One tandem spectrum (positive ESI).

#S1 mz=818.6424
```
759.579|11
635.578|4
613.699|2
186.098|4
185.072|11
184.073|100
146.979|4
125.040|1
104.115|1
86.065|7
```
Ion formula probably C49H89NO6P+. RT = 28.4 min.
Annotated peaks: m/z 184.073 C5H15NO4P+

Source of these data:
Sample origin: Homo sapiens
Mass spectrometer: Orbitrap Eclipse
Study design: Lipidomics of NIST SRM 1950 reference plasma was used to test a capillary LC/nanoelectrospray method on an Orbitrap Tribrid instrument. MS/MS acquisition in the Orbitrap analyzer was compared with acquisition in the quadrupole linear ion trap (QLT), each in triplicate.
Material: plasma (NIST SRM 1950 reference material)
Method: MS/MS in quadrupole linear ion trap
Title: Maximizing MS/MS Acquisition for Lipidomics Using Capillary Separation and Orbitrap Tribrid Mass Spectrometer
Tags: lipidomics, nanoLC, tribrid instrument
